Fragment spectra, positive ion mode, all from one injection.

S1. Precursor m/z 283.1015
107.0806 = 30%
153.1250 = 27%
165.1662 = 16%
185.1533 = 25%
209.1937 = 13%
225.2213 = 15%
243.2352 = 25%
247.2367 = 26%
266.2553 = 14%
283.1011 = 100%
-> Ion formula probably C14H16N2NaO3+. This ion alone may not settle the call. Retention 1.2 min.

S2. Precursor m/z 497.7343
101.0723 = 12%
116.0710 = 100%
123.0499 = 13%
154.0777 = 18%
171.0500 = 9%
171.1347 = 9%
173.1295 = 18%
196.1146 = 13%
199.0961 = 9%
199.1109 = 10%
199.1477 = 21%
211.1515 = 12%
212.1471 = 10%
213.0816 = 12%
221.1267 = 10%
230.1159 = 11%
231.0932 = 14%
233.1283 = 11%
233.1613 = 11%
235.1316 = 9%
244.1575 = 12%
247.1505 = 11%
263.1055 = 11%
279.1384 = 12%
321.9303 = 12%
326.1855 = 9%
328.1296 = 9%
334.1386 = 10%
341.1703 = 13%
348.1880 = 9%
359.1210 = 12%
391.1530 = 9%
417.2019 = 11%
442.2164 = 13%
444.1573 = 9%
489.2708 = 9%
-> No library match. No confident formula. Small ions: 116.0710 C5H10NO2+, 101.0723 C4H9N2O+. Retention 3.3 min.

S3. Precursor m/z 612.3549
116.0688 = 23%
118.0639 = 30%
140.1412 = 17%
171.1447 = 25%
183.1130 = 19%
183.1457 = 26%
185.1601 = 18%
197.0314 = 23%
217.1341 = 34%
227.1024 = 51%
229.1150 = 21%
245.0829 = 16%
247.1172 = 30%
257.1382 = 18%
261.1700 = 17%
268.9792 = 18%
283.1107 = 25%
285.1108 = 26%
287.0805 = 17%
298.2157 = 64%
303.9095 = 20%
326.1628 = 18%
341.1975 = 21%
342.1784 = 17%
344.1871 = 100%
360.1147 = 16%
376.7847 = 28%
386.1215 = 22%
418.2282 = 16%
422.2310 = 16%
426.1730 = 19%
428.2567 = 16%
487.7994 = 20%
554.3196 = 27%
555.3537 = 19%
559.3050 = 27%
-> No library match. No confident formula. Small ions: 140.1412 C9H18N+, 116.0688 C5H10NO2+. Retention 3.8 min.

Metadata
Organism or sample type: Staphylococcus aureus
Instrument: maXis
Preparation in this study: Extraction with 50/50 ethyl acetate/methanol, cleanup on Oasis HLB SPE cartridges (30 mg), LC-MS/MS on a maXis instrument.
Material: bacterial isolate extract
Extract: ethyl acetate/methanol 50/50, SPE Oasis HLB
Clinical group: atopic dermatitis
Title: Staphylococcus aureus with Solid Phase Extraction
